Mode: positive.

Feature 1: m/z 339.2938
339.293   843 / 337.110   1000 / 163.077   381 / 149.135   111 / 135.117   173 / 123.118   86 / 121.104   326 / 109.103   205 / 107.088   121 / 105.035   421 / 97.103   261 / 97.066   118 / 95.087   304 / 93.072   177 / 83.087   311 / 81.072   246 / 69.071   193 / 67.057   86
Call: Fragments with one fitting formula: 135.117 C10H15+, 123.118 C9H15+, 97.066 C6H9O+, 95.087 C7H11+, 69.071 C5H9+. Retention time: 8.0 min.

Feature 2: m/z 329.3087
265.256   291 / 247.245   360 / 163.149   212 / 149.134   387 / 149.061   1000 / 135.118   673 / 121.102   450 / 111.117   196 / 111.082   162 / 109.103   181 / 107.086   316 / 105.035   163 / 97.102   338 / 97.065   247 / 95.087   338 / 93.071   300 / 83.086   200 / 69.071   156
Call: Ion formula probably C20H41O3+. (p = 0.81). Retention time: 8.5 min.
Peaks:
- 69.071 C5H9+
- 83.086 C6H11+
- 93.071 C7H9+
- 95.087 C7H11+
- 97.065 C6H9O+
- 97.102 C7H13+
- 107.086 C8H11+
- 109.103 C8H13+
- 111.117 C8H15+
- 121.102 C9H13+
- 149.134 C11H17+
- 163.149 C12H19+

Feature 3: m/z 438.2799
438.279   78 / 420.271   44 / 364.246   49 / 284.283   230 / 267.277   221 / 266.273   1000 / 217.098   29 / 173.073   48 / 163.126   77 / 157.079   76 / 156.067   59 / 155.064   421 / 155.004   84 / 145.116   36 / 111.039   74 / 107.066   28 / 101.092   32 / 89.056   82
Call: Ranked ion formulas (unconfirmed): C23H40N3O3S+, score 0.24. Retention time: 6.7 min.

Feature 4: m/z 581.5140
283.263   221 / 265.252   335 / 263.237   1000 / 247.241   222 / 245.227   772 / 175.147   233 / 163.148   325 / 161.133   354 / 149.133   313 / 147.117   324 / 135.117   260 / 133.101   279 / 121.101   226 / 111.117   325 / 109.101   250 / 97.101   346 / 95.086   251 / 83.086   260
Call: Ion formula probably C36H69O5+. (p = 0.72). Retention time: 10.2 min.
Peaks:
- 83.086 C6H11+
- 95.086 C7H11+
- 97.101 C7H13+
- 109.101 C8H13+
- 111.117 C8H15+
- 121.101 C9H13+
- 133.101 C10H13+
- 135.117 C10H15+
- 147.117 C11H15+
- 149.133 C11H17+
- 161.133 C12H17+
- 163.148 C12H19+
- 175.147 C13H19+
- 245.227 C18H29+
- 247.241 C18H31+
- 263.237 C18H31O+
- 265.252 C18H33O+
- 283.263 C18H35O2+

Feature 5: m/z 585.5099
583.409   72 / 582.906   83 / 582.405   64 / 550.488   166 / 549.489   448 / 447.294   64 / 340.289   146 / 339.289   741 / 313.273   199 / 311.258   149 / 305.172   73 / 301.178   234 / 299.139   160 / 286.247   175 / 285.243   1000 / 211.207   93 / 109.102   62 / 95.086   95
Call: Ion formula probably C35H69O6+. Retention time: 10.3 min.
Peaks:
- 95.086 C7H11+
- 109.102 C8H13+
- 211.207 C14H27O+
- 285.243 C17H33O3+
- 311.258 C19H35O3+
- 313.273 C19H37O3+
- 339.289 C21H39O3+
- 549.489 C35H65O4+

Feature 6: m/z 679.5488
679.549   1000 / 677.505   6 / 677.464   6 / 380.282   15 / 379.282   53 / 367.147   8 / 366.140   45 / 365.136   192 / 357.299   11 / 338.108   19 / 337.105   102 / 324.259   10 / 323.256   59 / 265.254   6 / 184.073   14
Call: Ion formula probably C39H76NaO7+. Another ion of the same compound would help confirm this. Retention time: 9.7 min.

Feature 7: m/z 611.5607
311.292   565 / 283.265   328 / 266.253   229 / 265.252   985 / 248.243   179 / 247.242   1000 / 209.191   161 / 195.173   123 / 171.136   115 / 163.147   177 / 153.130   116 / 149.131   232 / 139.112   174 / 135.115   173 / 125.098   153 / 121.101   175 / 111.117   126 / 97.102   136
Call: Ion formula probably C38H75O5+. (p = 0.58). Retention time: 11.7 min.
Peaks:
- 97.102 C7H13+
- 111.117 C8H15+
- 121.101 C9H13+
- 125.098 C8H13O+
- 139.112 C9H15O+
- 163.147 C12H19+
- 209.191 C14H25O+
- 247.242 C18H31+
- 265.252 C18H33O+
- 283.265 C18H35O2+

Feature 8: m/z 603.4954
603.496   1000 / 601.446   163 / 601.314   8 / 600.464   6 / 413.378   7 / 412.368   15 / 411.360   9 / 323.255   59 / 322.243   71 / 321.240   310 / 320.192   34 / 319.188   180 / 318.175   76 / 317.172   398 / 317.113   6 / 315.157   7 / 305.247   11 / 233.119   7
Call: Ion formula probably C36H68NaO5+. (p = 0.66). Retention time: 10.2 min.
Chance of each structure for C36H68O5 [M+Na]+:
- [(Z,12R)-12-hydroxyoctadec-9-enoyl] 12-hydroxyoctadecanoate, CCCCCCC(O)CC=CCCCCCCCC(=O)OC(=O)CCCCCCCCCCC(O)CCCCCC (9%)
- 10-[(E)-17-carboxyheptadec-6-en-9-yl]oxyoctadecanoic acid, CCCCCC=CCC(CCCCCCCCC(=O)O)OC(CCCCCCCC)CCCCCCCCC(=O)O (8%)
- 12-(12-hydroxyoctadecanoyloxy)octadec-9-enoic acid, CCCCCCC(O)CCCCCCCCCCC(=O)OC(CC=CCCCCCCCC(=O)O)CCCCCC (7%)
- other (76%)
Peaks:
- 319.188 C17H28NaO4+
- 323.255 C18H36NaO3+
- 603.496 C36H68NaO5+ (precursor)

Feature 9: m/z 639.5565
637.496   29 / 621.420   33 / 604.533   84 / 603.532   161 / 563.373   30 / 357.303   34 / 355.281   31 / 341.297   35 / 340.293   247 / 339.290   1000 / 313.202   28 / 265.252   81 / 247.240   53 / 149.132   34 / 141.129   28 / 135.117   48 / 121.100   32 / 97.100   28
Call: Ion formula probably C39H75O6+. Retention time: 10.9 min.
Peaks:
- 135.117 C10H15+
- 247.240 C18H31+
- 265.252 C18H33O+
- 339.290 C21H39O3+
- 603.532 C39H71O4+

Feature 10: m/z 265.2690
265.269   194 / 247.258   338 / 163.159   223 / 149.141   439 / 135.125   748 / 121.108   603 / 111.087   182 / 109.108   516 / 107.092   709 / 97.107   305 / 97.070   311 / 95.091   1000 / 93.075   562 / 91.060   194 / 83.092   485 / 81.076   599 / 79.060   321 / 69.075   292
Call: Neutral losses: H2O to 247.258. Retention time: 7.2 min.

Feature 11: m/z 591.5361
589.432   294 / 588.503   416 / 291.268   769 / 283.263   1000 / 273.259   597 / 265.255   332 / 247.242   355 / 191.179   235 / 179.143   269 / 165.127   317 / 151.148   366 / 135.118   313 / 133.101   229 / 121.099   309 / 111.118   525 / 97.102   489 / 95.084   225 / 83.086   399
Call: Ion formula probably C38H71O4+. (p = 0.80). Retention time: 12.0 min.
Peaks:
- 83.086 C6H11+
- 97.102 C7H13+
- 111.118 C8H15+
- 133.101 C10H13+
- 135.118 C10H15+
- 151.148 C11H19+
- 165.127 C11H17O+
- 179.143 C12H19O+
- 191.179 C14H23+
- 247.242 C18H31+
- 273.259 C20H33+
- 283.263 C18H35O2+
- 291.268 C20H35O+

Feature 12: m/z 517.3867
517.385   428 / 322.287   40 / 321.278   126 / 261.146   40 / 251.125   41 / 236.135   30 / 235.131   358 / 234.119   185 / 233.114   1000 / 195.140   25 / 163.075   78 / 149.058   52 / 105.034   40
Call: Ion C30H54NaO5+, likely [M+Na]+ of C30H54O5; structure open. (p = 0.86). Retention time: 9.8 min.
Peaks:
- 105.034 C7H5O+
- 149.058 C7H10NaO2+
- 163.075 C10H11O2+
- 233.114 C12H18NaO3+
- 235.131 C12H20NaO3+
- 251.125 C12H20NaO4+
- 517.385 C30H54NaO5+ (precursor)

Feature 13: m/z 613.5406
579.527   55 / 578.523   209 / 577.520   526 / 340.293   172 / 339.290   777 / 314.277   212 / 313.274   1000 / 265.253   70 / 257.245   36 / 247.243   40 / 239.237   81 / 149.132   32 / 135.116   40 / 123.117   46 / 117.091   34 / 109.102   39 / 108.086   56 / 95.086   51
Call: Tentatively CCCCCCCCCCCCCCCC(=O)OC(CCCCCCCCCCC)CCCCCC(=O)OCC(O)CO or a related isomer (C37H72O6, [M+H]+). (p = 0.52). Retention time: 10.8 min.
Peaks:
- 95.086 C7H11+
- 123.117 C9H15+
- 135.116 C10H15+
- 239.237 C16H31O+
- 265.253 C18H33O+
- 313.274 C19H37O3+
- 339.290 C21H39O3+
- 577.520 C37H69O4+

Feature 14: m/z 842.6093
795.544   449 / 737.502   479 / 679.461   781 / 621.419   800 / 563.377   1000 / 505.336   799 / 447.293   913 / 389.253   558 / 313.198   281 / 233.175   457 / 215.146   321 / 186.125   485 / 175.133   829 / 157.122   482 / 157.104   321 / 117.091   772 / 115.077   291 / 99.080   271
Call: Fragments with one fitting formula: 115.077 C6H11O2+. Retention time: 10.0 min.

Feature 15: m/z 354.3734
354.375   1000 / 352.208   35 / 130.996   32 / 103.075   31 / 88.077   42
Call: Composition C23H48NO+; not identified further. A better scan would help confirm this. Retention time: 10.1 min.

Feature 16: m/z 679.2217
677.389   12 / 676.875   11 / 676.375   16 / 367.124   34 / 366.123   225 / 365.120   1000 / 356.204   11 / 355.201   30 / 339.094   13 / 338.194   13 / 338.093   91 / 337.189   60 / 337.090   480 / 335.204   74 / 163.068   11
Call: Ranked ion formulas (unconfirmed): C27H39N2O18+, score 0.11. Retention time: 6.7 min.

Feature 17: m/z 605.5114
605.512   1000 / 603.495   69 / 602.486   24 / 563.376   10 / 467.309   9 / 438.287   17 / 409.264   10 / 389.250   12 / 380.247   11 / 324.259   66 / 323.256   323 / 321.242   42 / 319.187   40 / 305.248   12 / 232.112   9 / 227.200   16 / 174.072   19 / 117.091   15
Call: Ion C36H70NaO5+, likely [M+Na]+ of C36H70O5; structure open. Likely class: Fatty Acyls. Another ion of the same compound would help confirm this. (p = 0.90). Retention time: 10.6 min.
Peaks:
- 117.091 C6H13O2+
- 227.200 C14H27O2+
- 323.256 C18H36NaO3+
- 605.512 C36H70NaO5+ (precursor)

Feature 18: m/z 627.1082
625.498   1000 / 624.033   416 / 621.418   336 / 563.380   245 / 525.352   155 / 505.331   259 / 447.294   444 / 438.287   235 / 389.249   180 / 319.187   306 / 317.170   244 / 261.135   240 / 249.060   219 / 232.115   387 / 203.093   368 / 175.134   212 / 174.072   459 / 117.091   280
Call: Unassigned. Retention time: 10.8 min.

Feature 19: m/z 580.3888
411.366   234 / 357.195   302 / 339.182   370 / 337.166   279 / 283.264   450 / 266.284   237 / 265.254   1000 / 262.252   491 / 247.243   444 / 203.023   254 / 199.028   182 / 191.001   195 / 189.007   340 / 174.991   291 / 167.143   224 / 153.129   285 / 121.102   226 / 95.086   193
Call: Fragments with one fitting formula: 153.129 C10H17O+, 121.102 C9H13+, 95.086 C7H11+. Retention time: 10.6 min.

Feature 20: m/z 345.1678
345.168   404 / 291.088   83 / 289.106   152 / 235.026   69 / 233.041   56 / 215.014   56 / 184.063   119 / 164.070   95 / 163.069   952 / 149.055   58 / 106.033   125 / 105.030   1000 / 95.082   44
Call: Neutral losses: C4H8 to 289.106. Retention time: 6.5 min.

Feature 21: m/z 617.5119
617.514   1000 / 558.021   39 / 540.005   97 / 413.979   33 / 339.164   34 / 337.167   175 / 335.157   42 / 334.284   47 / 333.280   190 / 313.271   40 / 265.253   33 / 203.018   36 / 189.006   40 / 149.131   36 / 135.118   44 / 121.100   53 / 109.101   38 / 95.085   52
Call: Fragments with one fitting formula: 135.118 C10H15+. Retention time: 11.5 min.

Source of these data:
Organism: Homo sapiens
MS platform: maXis
Preparation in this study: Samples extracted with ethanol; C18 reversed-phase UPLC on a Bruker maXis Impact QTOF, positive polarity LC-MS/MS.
Material: feces
Method: C18 RP-UPLC maXis Impact positive mode
Clinical group: healthy late preterm infant
MassIVE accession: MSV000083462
